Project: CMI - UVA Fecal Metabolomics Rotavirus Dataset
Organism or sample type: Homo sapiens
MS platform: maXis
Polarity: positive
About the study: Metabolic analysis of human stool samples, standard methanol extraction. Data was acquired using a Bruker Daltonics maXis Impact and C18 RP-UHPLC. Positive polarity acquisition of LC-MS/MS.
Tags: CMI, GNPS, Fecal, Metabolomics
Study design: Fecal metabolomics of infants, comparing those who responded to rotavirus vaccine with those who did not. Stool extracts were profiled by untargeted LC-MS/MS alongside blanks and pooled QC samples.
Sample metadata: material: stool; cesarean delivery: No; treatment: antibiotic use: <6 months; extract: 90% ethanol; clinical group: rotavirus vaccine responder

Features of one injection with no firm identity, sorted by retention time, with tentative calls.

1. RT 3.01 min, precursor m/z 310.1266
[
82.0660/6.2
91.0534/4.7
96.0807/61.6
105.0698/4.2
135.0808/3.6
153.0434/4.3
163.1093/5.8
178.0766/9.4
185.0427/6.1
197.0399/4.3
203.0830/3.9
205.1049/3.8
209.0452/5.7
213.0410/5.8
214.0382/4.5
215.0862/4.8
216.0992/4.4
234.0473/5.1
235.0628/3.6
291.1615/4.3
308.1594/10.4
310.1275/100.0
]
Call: [M+H]+ of C19H19NOS; best candidate, uncertain: Ketotifen, CN1CCC(=C2c3ccccc3CC(=O)c3sccc32)CC1. Estimated probability 0.58.
Peaks:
  82.0660 = C5H8N+
  91.0534 = C7H7+
  96.0807 = C6H10N+
  105.0698 = C8H9+
  135.0808 = C9H11O+
  185.0427 = C12H9S+
  205.1049 = C13H17S+
  215.0862 = C17H11+ (C2H9NOS lost)
  310.1275 = C19H20NOS+ (precursor)
Candidates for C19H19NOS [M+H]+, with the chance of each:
  Ketotifen, CN1CCC(=C2c3ccccc3CC(=O)c3sccc32)CC1, p=0.58
  CN1CCC(=C2c3ccccc3C(=O)Cc3sccc32)CC1, p=0.08
  CN1CCC(=C2c3ccccc3CC(=O)c3ccsc32)CC1, p=0.04
  other, p=0.30

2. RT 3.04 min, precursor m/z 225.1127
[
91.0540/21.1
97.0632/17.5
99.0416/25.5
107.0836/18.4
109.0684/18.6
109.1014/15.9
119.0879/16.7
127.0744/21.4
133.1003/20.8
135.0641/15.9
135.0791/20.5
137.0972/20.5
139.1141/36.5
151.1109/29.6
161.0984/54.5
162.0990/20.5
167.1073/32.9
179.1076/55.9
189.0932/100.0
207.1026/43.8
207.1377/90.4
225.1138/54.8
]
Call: Losses from the precursor: H2O to 207.1026, CH2O2 to 179.1076, C2H2O3 to 151.1109. Fragments with one fitting formula: 167.1073 C10H15O2+, 109.1014 C8H13+, 91.0540 C7H7+. Possible markers: 91.0540 (benzyl or tropylium).

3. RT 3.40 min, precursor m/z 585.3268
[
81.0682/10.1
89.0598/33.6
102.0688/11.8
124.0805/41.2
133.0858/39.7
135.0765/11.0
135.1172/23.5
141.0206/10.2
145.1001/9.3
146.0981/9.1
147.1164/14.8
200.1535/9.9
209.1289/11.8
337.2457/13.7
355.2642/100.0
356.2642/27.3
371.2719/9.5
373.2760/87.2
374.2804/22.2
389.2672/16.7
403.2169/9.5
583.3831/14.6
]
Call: Best ion formula, uncertain: C30H49O11+. This scan alone may not settle the call.

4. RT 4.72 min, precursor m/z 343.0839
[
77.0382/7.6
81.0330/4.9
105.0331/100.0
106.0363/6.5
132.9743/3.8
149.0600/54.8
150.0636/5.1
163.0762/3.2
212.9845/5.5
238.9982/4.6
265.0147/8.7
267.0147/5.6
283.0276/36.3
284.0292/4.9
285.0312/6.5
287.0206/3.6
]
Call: Fragments with one fitting formula: 105.0331 C7H5O+, 77.0382 C6H5+. Possible markers: 105.0331 (benzoyl).

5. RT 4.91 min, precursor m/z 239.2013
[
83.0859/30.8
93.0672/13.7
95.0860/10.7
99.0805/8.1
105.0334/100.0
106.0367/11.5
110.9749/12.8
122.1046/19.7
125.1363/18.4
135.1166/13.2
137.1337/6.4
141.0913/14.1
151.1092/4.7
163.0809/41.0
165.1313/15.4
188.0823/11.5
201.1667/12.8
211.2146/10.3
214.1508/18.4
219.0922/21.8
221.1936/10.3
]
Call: Ion formula C15H27O2+; adduct and structure open.

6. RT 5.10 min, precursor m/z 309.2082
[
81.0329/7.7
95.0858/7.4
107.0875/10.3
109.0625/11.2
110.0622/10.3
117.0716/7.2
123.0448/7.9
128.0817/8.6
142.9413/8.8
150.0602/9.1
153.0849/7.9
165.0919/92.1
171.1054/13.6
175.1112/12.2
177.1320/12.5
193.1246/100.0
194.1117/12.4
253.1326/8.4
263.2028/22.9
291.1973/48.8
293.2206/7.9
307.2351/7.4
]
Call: Best ion formula, uncertain: C18H29O4+. This scan alone may not settle the call.

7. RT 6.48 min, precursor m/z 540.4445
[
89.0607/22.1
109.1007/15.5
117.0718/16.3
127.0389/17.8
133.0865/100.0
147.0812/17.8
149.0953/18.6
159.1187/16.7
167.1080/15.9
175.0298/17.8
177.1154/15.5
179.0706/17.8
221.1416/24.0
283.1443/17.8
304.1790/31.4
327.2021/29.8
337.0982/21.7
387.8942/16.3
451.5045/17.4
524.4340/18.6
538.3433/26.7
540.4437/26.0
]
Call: Fragments with one fitting formula: 133.0865 C6H13O3+, 127.0389 C6H7O3+, 109.1007 C8H13+. Possible markers: 133.0865 (polyethylene glycol unit).

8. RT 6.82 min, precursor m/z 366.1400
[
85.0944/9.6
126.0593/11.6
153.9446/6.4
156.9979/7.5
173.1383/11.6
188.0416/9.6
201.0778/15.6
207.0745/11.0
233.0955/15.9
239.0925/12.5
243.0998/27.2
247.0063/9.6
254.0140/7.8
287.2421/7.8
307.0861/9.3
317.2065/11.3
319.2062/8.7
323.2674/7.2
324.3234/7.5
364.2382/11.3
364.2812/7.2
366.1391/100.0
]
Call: Best ion formula, uncertain: C20H22NaO5+. What was isolated is the M+1 isotope of that ion.

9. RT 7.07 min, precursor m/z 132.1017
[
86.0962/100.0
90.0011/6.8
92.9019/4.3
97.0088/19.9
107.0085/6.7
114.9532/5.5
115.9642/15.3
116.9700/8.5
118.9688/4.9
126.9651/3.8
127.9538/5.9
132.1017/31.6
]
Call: [M+H]+ of C6H13NO2; a weak lead is Leucine, CC(C)CC(N)C(=O)O or something close to it. Estimated probability 0.52.
Peaks:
  86.0962 = C5H12N+ (CH2O2 lost)
  132.1017 = C6H14NO2+ (precursor)
Candidates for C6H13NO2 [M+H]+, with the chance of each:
  Leucine, CC(C)CC(N)C(=O)O, p=0.52
  Isoleucine, CCC(C)C(N)C(=O)O, p=0.06
  other, p=0.42

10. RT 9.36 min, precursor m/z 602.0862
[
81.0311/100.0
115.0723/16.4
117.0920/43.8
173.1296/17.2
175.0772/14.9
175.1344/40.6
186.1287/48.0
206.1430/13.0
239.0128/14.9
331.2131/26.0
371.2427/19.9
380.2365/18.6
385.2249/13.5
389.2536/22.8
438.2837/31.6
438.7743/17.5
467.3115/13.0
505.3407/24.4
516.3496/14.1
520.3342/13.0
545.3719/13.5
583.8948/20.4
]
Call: Unassigned.

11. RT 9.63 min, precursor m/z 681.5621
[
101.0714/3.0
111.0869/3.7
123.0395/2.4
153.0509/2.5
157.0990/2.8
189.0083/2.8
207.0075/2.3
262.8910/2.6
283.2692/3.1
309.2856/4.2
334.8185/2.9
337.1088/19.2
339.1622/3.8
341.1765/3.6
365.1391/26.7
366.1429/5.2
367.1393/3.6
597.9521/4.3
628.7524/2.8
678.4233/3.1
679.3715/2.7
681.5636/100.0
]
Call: Fragments with one fitting formula: 101.0714 C4H9N2O+.
